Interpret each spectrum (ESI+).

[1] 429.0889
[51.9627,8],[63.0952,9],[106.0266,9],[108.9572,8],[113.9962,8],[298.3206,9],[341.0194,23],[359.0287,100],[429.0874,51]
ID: Reads as siloxane background ion. This scan alone may not settle the call. Confidence 0.93. The spectrum may be mixed. Elutes at 1593 s. Collision energy 23.

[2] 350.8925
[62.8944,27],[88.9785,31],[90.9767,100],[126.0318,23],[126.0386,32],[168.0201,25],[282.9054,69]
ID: Reads as inorganic or metal-containing ion. Confidence 0.65. Elutes at 1593 s. Collision energy 23.

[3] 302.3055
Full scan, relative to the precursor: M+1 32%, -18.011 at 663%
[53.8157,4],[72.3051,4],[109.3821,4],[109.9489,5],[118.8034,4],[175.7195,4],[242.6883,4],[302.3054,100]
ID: Best ion formula, uncertain: C18H40NO2+. This scan alone may not settle the call. Elutes at 1594 s. Collision energy 23.

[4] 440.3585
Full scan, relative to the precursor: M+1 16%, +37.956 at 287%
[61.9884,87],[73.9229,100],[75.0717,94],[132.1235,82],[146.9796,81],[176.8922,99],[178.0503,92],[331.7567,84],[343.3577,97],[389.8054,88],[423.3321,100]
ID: Best ion formula, uncertain: C22H50NO7+. This scan alone may not settle the call. Some main peaks are unassigned, so the spectrum may be mixed. Elutes at 1595 s. Collision energy 23.

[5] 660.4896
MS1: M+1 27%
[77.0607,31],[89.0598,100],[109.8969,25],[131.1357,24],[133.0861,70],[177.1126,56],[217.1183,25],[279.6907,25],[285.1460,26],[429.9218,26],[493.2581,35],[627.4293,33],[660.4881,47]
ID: Best ion formula, uncertain: C32H70NO12+. Confidence 0.53. Elutes at 1595 s. Collision energy 23.
Chance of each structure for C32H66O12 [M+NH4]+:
CCCCCCCCCCOCCOCCOCCOCCOCCOCCOCCOCCOCCOCCOCCO 35%
none of these 65%
Assigned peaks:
77.0607: C3H9O2+
89.0598: C4H9O2+
133.0861: C6H13O3+
177.1126: C8H17O4+
660.4881: C32H70NO12+ precursor

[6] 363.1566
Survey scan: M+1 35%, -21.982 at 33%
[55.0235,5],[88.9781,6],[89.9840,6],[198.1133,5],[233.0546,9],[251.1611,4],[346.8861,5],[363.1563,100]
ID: Best ion formula, uncertain: C21H24NaO4+. This ion alone may not settle the call. Elutes at 1596 s. Collision energy 23.

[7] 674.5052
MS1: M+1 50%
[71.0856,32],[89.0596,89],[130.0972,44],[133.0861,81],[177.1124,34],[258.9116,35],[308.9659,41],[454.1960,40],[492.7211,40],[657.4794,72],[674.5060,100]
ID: Tentatively CCCCCCCCCCCOCCOCCOCCOCCOCCOCCOCCOCCOCCOCCOCCO or a related isomer (C33H68O12, [M+NH4]+). Likely class: Organooxygen compounds. This scan alone may not settle the call. Confidence 0.56. Elutes at 1596 s. Collision energy 23.
Chance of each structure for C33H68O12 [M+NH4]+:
CCCCCCCCCCCOCCOCCOCCOCCOCCOCCOCCOCCOCCOCCOCCO 56%
none of these 44%
Assigned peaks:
71.0856: C5H11+
89.0596: C4H9O2+
133.0861: C6H13O3+
177.1124: C8H17O4+
657.4794: C33H69O12+ (loss of NH3)
674.5060: C33H72NO12+ precursor

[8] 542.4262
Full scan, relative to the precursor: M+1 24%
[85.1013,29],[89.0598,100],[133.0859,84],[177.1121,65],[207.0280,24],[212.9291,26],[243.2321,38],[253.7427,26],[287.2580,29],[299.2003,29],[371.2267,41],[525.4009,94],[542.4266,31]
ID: Tentatively CCCCCCCCCCCOCCOCCOCCOCCOCCOCCOCCOCCO or a related isomer (C27H56O9, [M+NH4]+). Likely class: Organooxygen compounds. Confidence 0.50. Elutes at 1597 s. Collision energy 23.
Chance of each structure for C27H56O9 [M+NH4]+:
CCCCCCCCCCCOCCOCCOCCOCCOCCOCCOCCOCCO 30%
none of these 70%
Assigned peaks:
85.1013: C6H13+
89.0598: C4H9O2+
133.0859: C6H13O3+
177.1121: C8H17O4+
243.2321: C15H31O2+
287.2580: C17H35O3+
371.2267: C16H35O9+
525.4009: C27H57O9+ (loss of NH3)
542.4266: C27H60NO9+ precursor

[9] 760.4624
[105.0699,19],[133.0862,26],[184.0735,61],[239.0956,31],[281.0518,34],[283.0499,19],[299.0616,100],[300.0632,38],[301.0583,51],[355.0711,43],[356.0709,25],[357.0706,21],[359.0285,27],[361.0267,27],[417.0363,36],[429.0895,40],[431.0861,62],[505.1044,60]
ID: No confident formula. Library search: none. The spectrum may be mixed. Elutes at 1597 s. Collision energy 23.

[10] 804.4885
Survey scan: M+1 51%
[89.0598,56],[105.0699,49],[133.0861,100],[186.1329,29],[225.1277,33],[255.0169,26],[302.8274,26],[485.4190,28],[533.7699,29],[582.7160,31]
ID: Best ion formula, uncertain: C44H70NO12+. Confidence 0.66. Elutes at 1597 s. Collision energy 23.
Assigned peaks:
105.0699: C8H9+
225.1277: C16H17O+
485.4190: C29H57O5+

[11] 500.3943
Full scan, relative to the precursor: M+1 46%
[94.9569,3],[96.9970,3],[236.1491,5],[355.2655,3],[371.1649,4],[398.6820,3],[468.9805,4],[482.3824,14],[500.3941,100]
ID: The ion is C28H54NO6+. This scan alone may not settle the call. Elutes at 1598 s. Collision energy 23.

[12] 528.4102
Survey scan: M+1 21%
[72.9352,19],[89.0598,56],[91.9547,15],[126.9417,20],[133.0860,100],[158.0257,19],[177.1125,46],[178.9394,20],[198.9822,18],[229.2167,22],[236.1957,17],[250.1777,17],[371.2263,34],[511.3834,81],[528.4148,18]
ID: Tentatively CCCCCCCCCCOCCOCCOCCOCCOCCOCCOCCOCCO or a related isomer (C26H54O9, [M+NH4]+). Likely class: Organooxygen compounds. Confidence 0.55. Elutes at 1598 s. Collision energy 23.
Chance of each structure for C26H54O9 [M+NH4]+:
CCCCCCCCCCOCCOCCOCCOCCOCCOCCOCCOCCO 55%
CC(C)CCCCCCCOCCOCCOCCOCCOCCOCCOCCOCCO 4%
none of these 41%
Assigned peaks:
89.0598: C4H9O2+
133.0860: C6H13O3+
177.1125: C8H17O4+
229.2167: C14H29O2+
511.3834: C26H55O9+ (loss of NH3)
528.4148: C26H58NO9+ precursor

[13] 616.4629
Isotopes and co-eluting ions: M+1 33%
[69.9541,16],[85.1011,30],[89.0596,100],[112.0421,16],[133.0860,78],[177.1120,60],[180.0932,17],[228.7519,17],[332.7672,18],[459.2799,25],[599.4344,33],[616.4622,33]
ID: Tentatively CCCCCCCCCCOCCOCCOCCOCCOCCOCCOCCOCCOCCOCCO or a related isomer (C30H62O11, [M+NH4]+). Likely class: Organooxygen compounds. Confidence 0.52. Elutes at 1598 s. Collision energy 23.
Chance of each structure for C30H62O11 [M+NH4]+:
CCCCCCCCCCOCCOCCOCCOCCOCCOCCOCCOCCOCCOCCO 33%
none of these 67%
Assigned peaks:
85.1011: C6H13+
89.0596: C4H9O2+
133.0860: C6H13O3+
177.1120: C8H17O4+
180.0932: C14H12+•
459.2799: C20H43O11+
616.4622: C30H66NO11+ precursor

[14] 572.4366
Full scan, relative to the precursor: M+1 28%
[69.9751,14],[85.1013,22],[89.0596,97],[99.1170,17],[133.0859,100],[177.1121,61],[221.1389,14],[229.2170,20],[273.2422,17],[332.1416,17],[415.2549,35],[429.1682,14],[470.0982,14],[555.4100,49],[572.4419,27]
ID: Tentatively CCCCCCCCCCOCCOCCOCCOCCOCCOCCOCCOCCOCCO or a related isomer (C28H58O10, [M+NH4]+). Likely class: Organooxygen compounds. Confidence 0.55. Elutes at 1599 s. Collision energy 23.
Chance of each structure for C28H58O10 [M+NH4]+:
CCCCCCCCCCOCCOCCOCCOCCOCCOCCOCCOCCOCCO 55%
CC(C)CCCCCCCOCCOCCOCCOCCOCCOCCOCCOCCOCCO 4%
none of these 41%
Assigned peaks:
85.1013: C6H13+
89.0596: C4H9O2+
99.1170: C7H15+
133.0859: C6H13O3+
177.1121: C8H17O4+
221.1389: C10H21O5+
229.2170: C14H29O2+
273.2422: C16H33O3+
555.4100: C28H59O10+ (loss of NH3)
572.4419: C28H62NO10+ precursor

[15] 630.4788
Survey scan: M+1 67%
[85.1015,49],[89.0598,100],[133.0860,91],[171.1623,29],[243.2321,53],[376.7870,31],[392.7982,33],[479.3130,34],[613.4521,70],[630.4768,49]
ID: Best ion formula, uncertain: C31H68NO11+. Confidence 0.74. Elutes at 1599 s. Collision energy 23.
Assigned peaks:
85.1015: C6H13+
89.0598: C4H9O2+
133.0860: C6H13O3+
243.2321: C15H31O2+
613.4521: C31H65O11+ (loss of NH3)
630.4768: C31H68NO11+ precursor

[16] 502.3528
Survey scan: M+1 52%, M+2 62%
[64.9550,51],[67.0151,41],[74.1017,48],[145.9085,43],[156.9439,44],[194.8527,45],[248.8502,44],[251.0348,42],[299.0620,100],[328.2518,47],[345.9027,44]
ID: Reads as siloxane background ion. This scan alone may not settle the call. Confidence 0.93. Elutes at 1600 s. Collision energy 23.

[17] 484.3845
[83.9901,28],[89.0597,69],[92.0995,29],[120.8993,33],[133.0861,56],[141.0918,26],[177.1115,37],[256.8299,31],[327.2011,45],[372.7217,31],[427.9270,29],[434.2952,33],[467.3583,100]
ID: Best ion formula, uncertain: C24H54NO8+. Confidence 0.54. The spectrum may be mixed. Elutes at 1600 s. Collision energy 23.
Chance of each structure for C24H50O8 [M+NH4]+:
CCCCCCCCCCOCCOCCOCCOCCOCCOCCOCCO 39%
none of these 61%
Assigned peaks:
89.0597: C4H9O2+
133.0861: C6H13O3+
141.0918: C8H13O2+
177.1115: C8H17O4+
327.2011: C14H31O8+
467.3583: C24H51O8+ (loss of NH3)

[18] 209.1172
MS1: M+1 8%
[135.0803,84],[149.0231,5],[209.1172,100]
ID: Likely formula C12H16O3 ([M+H]+, ion C12H17O3+). Confidence 0.72. Elutes at 1601 s. Collision energy 23.
Assigned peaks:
135.0803: C9H11O+ (loss of C3H6O2)
209.1172: C12H17O3+ precursor

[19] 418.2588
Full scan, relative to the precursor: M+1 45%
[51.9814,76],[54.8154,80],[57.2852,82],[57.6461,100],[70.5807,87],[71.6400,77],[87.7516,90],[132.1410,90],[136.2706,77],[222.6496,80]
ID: Best ion formula, uncertain: C24H36NO5+. This scan alone may not settle the call. Some main peaks are unassigned, so the spectrum may be mixed. Elutes at 1601 s. Collision energy 23.

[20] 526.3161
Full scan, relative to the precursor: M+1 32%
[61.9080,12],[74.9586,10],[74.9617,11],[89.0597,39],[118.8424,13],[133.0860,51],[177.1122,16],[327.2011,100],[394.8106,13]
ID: No confident formula. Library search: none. Elutes at 1601 s. Collision energy 23.

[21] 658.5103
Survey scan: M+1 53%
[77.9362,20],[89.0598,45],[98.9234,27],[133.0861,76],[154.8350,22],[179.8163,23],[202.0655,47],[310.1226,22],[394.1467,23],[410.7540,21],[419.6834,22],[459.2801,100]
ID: Best ion formula, uncertain: C33H72NO11+. Elutes at 1601 s. Collision energy 23.

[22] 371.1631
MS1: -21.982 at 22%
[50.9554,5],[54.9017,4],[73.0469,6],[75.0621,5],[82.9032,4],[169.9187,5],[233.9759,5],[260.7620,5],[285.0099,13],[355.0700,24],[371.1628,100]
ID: Reads as siloxane background ion. This scan alone may not settle the call. Confidence 0.93. Elutes at 1602 s. Collision energy 23.

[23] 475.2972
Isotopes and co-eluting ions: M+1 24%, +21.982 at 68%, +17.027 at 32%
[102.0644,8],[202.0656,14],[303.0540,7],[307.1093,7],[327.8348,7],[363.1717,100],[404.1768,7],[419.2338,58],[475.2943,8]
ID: [M+H]+ of C28H43O4P; best candidate, uncertain: bis(2,4-ditert-butylphenyl) hydrogen phosphate, CC(C)(C)c1ccc(OP(=O)(O)Oc2ccc(C(C)(C)C)cc2C(C)(C)C)c(C(C)(C)C)c1. Likely class: Organic phosphoric acids and derivatives. Confidence 0.53. Elutes at 1602 s. Collision energy 23.
Chance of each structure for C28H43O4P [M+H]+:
bis(2,4-ditert-butylphenyl) hydrogen phosphate, CC(C)(C)c1ccc(OP(=O)(O)Oc2ccc(C(C)(C)C)cc2C(C)(C)C)c(C(C)(C)C)c1 53%
none of these 47%
Assigned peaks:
307.1093: C16H20O4P+
363.1717: C20H28O4P+
419.2338: C24H36O4P+ (loss of C4H8)
475.2943: C28H44O4P+ precursor

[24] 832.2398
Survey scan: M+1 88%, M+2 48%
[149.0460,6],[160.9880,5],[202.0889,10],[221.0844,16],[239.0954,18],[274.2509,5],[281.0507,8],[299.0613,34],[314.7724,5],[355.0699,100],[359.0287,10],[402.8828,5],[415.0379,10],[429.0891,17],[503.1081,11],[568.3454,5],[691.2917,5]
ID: Reads as siloxane background ion. Confidence 0.95. Elutes at 1603 s. Collision energy 23.

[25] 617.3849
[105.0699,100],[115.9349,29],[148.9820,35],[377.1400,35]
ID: Best ion formula, uncertain: C40H49N4O2+. Confidence 0.52. Elutes at 1603 s. Collision energy 23.
Assigned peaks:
105.0699: C8H9+
377.1400: C24H17N4O+

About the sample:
Organism: Homo sapiens
MS platform: Thermo Orbitrap Exploris 240
Run details: strain: HFF-hTERT fibroblasts; material: cultured fibroblast cells; treatment: HCMV infection (TB40/E-GFP); time: 48 hours post infection; sample source: Primary human fibroblast cells (HFF)
Dataset: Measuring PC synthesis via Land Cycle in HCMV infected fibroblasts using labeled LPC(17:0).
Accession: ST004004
